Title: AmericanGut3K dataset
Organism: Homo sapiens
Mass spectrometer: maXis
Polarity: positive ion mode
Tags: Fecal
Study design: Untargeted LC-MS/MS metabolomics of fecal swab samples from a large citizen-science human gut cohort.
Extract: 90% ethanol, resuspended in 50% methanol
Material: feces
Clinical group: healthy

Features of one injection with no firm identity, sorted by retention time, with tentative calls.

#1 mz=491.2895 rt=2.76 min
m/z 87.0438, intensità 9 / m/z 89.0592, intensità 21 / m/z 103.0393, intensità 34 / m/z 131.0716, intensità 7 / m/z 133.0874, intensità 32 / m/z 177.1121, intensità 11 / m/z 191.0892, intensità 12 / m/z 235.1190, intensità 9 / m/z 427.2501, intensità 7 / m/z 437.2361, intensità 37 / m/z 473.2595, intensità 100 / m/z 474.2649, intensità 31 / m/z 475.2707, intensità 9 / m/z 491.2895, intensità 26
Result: Best ion formula, uncertain: C28H44O5P+. The call may need more than this one scan.

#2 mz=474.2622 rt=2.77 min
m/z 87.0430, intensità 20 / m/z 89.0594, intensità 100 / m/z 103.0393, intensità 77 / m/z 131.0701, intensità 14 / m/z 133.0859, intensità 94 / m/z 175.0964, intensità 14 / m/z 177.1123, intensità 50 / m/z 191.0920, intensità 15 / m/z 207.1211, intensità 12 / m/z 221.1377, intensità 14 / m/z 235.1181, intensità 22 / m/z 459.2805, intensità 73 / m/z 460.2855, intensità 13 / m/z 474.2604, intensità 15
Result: By mass alone: 103.0393 C4H7O3+, 89.0594 C4H9O2+. Formula: undetermined. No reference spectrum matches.

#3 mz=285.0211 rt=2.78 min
m/z 79.0161, intensità 4 / m/z 80.0487, intensità 4 / m/z 81.0690, intensità 4 / m/z 92.0500, intensità 24 C6H6N+ (piece *c1ccc(N)cc1) / m/z 108.0446, intensità 29 C6H6NO+ / m/z 109.0492, intensità 4 / m/z 130.0185, intensità 8 / m/z 156.0123, intensità 100 C6H6NO2S+ (piece *S(=O)(=O)c1ccc(N)cc1) / m/z 157.0139, intensità 11 / m/z 200.0739, intensità 4 / m/z 234.9032, intensità 4 / m/z 251.1660, intensità 4 / m/z 264.1200, intensità 4 / m/z 285.0204, intensità 69 precursor
Result: [M+H]+ of C10H9ClN4O2S, probably Sulfachloropyridazine, Nc1ccc(S(=O)(=O)Nc2ccc(Cl)nn2)cc1. Confidence 0.87.
Structure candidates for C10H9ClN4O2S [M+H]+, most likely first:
  Sulfachloropyridazine, Nc1ccc(S(=O)(=O)Nc2ccc(Cl)nn2)cc1, p=0.87
  Sulfaclozine, Nc1ccc(S(=O)(=O)Nc2cncc(Cl)n2)cc1, p=0.04
  other, p=0.09

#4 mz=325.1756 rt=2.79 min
m/z 83.0837, intensità 4 / m/z 84.0796, intensità 4 / m/z 126.0935, intensità 7 / m/z 136.0741, intensità 22 / m/z 149.0114, intensità 3 / m/z 164.0704, intensità 74 C9H10NO2+ / m/z 165.0737, intensità 7 / m/z 166.0711, intensità 4 / m/z 182.0814, intensità 100 C9H12NO3+ / m/z 183.0833, intensità 4 / m/z 191.1899, intensità 3 / m/z 225.1000, intensità 3 / m/z 260.0597, intensità 4 / m/z 323.2022, intensità 6
Result: Ion formula C16H25N2O5+; adduct and structure open. This scan alone may not settle the call. Confidence 0.94.

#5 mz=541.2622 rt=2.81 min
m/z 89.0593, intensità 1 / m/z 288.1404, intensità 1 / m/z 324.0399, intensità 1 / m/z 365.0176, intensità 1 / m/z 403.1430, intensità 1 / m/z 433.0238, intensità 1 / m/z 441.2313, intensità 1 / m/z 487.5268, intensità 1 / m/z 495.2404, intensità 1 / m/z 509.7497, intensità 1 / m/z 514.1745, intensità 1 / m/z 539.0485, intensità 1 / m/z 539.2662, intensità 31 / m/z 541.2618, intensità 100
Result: Best ion formula, uncertain: C22H46KO12+. Another ion of the same compound would help confirm this.

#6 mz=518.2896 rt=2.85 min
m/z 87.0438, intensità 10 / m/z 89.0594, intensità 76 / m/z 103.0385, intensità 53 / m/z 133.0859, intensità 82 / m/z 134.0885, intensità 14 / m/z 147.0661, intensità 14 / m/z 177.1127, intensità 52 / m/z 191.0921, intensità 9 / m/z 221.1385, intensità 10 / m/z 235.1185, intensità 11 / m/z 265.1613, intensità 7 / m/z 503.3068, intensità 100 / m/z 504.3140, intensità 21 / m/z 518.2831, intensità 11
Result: By mass alone: 103.0385 C4H7O3+, 89.0594 C4H9O2+, 87.0438 C4H7O2+. Formula: undetermined. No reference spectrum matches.

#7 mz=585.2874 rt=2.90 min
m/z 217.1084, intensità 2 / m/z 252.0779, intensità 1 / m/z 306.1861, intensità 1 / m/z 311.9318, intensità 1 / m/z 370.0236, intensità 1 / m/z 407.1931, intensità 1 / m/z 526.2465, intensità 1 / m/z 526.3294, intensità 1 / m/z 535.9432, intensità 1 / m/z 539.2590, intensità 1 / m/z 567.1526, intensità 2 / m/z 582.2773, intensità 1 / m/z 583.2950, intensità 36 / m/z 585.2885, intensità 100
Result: Best ion formula, uncertain: C24H50KO13+. This scan alone may not settle the call.

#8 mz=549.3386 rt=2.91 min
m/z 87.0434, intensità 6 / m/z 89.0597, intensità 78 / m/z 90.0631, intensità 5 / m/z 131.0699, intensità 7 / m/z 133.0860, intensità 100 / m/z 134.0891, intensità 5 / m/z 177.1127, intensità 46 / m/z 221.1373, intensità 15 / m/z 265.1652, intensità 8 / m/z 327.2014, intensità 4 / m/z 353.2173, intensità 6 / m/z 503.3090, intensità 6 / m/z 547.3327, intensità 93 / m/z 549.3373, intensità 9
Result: By mass alone: 89.0597 C4H9O2+, 87.0434 C4H7O2+. Formula: undetermined. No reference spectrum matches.

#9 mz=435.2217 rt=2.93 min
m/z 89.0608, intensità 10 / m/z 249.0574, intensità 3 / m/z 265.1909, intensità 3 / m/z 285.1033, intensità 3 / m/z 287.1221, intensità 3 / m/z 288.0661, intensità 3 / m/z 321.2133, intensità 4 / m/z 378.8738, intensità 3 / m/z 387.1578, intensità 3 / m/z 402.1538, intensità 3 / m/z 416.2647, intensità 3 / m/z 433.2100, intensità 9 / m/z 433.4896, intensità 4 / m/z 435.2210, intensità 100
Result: Best ion formula, uncertain: C18H36NaO10+. Another ion of the same compound would help confirm this.

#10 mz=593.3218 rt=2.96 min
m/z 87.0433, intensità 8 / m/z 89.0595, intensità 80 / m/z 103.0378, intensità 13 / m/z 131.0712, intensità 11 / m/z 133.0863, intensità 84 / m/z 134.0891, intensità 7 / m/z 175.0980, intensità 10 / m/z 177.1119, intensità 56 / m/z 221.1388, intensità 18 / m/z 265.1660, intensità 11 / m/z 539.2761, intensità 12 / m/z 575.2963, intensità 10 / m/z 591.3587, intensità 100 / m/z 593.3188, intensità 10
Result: By mass alone: 133.0863 C6H13O3+, 131.0712 C6H11O3+, 89.0595 C4H9O2+, 87.0433 C4H7O2+. Formula: undetermined. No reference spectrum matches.

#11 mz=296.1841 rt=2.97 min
m/z 80.0549, intensità 10 / m/z 89.0598, intensità 100 / m/z 92.0830, intensità 5 / m/z 102.0693, intensità 13 / m/z 107.0700, intensità 10 C4H11O3+ / m/z 124.0835, intensità 6 / m/z 129.0889, intensità 6 / m/z 133.0852, intensità 78 / m/z 134.0902, intensità 12 / m/z 146.0926, intensità 11 / m/z 155.1001, intensità 19 / m/z 164.1012, intensità 6 / m/z 177.1123, intensità 14 / m/z 198.8908, intensità 5
Result: Best ion formula, uncertain: C16H26NO4+. This scan alone may not settle the call. Confidence 0.77.

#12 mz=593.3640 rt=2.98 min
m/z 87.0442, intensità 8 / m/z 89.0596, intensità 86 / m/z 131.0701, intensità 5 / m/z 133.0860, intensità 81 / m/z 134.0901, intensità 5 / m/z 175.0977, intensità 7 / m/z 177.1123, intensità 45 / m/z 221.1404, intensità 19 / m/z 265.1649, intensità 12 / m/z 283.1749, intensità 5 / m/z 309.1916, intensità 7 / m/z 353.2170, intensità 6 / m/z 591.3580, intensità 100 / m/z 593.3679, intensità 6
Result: By mass alone: 89.0596 C4H9O2+, 87.0442 C4H7O2+. Formula: undetermined. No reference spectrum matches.

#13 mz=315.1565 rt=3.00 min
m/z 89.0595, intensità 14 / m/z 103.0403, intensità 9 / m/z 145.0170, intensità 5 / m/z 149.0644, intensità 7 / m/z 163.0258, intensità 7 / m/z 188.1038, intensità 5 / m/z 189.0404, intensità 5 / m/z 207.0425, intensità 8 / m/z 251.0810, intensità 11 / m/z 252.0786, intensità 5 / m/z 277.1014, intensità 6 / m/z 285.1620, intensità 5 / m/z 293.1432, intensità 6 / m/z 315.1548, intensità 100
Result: By mass alone: 89.0595 C4H9O2+. Formula: undetermined. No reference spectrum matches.

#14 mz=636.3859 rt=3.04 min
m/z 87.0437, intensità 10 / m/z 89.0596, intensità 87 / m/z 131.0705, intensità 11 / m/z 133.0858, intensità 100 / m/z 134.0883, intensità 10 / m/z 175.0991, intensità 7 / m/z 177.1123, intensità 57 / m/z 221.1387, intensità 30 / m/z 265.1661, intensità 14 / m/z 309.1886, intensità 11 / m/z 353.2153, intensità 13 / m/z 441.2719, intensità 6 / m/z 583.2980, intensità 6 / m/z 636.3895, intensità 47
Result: By mass alone: 89.0596 C4H9O2+, 87.0437 C4H7O2+. Formula: undetermined. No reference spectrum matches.

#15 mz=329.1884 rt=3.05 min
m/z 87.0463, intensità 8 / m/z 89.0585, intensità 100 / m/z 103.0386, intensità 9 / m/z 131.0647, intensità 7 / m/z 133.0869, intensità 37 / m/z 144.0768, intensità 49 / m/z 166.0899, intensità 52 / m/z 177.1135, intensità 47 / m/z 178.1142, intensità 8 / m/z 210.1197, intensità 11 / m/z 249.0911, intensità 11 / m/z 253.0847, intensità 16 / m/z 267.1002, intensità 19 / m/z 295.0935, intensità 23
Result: By mass alone: 133.0869 C6H13O3+, 103.0386 C4H7O3+. Formula: undetermined. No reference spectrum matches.

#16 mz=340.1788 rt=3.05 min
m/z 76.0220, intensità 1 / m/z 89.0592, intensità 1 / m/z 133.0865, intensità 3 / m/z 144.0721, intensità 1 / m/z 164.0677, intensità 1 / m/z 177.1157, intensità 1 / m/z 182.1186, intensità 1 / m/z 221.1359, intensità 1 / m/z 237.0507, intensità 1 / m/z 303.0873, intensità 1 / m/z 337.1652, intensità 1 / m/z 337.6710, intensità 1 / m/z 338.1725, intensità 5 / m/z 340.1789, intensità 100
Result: By mass alone: 133.0865 C6H13O3+, 89.0592 C4H9O2+. Formula: undetermined. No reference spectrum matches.

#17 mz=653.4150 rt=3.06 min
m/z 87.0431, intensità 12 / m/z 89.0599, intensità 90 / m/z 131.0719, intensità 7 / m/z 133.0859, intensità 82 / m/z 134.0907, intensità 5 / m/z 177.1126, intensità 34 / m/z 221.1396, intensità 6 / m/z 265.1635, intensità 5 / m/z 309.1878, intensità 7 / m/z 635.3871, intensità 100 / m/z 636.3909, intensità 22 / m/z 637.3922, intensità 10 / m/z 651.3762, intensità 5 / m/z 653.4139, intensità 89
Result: By mass alone: 89.0599 C4H9O2+, 87.0431 C4H7O2+. Formula: undetermined. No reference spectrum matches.

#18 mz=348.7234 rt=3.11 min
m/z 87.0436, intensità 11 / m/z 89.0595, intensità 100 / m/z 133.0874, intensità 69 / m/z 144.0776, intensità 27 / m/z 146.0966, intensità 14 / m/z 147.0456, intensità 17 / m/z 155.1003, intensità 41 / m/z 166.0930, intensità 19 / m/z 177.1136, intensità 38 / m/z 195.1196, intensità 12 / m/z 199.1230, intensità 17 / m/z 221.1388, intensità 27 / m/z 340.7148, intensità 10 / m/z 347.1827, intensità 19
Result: By mass alone: 146.0966 C10H12N+, 89.0595 C4H9O2+, 87.0436 C4H7O2+. Formula: undetermined. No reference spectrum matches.

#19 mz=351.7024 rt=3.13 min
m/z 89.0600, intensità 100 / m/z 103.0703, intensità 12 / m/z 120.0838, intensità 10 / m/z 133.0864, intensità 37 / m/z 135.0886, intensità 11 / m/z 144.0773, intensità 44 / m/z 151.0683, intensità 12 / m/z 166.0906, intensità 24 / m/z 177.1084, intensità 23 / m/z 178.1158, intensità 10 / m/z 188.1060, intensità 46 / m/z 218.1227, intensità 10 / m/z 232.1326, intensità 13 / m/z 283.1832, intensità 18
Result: By mass alone: 133.0864 C6H13O3+, 89.0600 C4H9O2+. Formula: undetermined. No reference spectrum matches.

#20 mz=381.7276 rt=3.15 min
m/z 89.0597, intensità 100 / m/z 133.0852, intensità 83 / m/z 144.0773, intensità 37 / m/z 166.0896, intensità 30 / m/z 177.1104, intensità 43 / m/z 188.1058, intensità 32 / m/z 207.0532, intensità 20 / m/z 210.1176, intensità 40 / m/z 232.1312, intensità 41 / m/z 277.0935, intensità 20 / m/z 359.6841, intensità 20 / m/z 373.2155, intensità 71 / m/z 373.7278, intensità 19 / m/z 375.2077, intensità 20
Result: By mass alone: 89.0597 C4H9O2+. Formula: undetermined. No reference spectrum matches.

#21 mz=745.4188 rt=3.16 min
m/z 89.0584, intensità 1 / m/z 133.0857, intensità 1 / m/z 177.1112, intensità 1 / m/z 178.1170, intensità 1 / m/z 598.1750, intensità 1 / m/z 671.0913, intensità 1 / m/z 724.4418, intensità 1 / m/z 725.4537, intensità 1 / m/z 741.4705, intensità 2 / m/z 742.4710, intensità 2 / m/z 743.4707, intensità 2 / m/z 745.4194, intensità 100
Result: Best ion formula, uncertain: C32H66NaO17+. This scan alone may not settle the call.

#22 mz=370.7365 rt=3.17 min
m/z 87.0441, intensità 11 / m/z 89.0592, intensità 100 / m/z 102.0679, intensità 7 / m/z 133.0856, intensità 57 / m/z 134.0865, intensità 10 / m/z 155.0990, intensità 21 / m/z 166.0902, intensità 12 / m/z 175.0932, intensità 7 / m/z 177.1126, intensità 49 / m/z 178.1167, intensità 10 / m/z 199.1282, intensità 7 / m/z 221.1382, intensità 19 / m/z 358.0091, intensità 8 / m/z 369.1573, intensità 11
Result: By mass alone: 89.0592 C4H9O2+, 87.0441 C4H7O2+. Formula: undetermined. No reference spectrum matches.

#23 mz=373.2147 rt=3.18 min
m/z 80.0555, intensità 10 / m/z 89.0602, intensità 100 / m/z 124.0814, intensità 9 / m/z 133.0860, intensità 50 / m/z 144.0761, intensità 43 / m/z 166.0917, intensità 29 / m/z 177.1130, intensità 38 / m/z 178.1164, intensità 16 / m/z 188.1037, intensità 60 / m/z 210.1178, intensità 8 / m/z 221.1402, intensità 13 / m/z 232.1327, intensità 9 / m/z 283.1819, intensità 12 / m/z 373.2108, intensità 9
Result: Probably not a sample metabolite as such: magnesium adduct ion, MgC11H33N4O8+. Confidence 0.58.

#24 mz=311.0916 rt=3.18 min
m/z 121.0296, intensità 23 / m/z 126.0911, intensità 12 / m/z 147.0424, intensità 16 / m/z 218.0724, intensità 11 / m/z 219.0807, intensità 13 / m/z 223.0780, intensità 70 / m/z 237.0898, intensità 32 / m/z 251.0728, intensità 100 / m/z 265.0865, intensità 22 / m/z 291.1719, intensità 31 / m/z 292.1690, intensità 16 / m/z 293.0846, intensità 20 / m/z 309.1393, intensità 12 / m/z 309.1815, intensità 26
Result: Best ion formula, uncertain: C18H15O5+. This scan alone may not settle the call. Much of the strong signal is not assigned to this ion.

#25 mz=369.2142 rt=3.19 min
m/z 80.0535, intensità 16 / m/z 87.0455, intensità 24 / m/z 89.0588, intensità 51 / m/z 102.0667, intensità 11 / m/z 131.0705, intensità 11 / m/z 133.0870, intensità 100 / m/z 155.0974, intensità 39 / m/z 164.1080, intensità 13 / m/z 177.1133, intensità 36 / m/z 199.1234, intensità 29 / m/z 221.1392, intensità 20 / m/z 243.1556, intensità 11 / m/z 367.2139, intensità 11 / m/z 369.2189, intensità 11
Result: Probably not a sample metabolite as such: magnesium adduct ion, MgC15H36NO5Cl+. Confidence 0.52.

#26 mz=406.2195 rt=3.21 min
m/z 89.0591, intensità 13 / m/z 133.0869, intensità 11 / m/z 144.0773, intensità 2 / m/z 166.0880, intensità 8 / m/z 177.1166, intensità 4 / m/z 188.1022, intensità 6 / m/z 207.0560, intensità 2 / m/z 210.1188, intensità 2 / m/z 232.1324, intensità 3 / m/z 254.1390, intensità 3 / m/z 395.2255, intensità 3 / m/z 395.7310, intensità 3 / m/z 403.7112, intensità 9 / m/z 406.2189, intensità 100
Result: Probably not a sample metabolite as such: magnesium adduct ion, MgC16H35N4O4Cl+. Confidence 0.51.

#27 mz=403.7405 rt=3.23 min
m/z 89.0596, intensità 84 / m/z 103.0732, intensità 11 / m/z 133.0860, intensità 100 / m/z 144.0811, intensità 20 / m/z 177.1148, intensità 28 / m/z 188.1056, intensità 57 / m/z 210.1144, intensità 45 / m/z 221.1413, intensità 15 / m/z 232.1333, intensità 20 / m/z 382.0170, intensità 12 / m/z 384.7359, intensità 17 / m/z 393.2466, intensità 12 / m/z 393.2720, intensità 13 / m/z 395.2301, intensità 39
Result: By mass alone: 144.0811 C10H10N+, 89.0596 C4H9O2+. Formula: undetermined. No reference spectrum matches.

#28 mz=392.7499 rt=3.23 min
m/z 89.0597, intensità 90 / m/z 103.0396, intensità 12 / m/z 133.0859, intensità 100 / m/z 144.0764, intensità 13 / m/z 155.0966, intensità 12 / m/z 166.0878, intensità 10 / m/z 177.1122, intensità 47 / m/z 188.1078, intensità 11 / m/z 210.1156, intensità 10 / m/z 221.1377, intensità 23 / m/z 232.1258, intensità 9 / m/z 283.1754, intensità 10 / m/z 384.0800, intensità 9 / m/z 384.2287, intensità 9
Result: By mass alone: 144.0764 C5H10N3O2+, 103.0396 C4H7O3+, 89.0597 C4H9O2+. Formula: undetermined. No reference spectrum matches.

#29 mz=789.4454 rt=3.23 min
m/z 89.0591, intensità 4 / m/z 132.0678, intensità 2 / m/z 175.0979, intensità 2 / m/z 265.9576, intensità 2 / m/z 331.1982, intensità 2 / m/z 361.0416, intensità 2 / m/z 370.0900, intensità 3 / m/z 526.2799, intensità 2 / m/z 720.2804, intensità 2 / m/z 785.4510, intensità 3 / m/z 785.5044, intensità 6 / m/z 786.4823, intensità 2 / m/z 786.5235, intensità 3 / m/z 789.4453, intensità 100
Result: Best ion formula, uncertain: C34H70NaO18+. Another ion of the same compound would help confirm this.
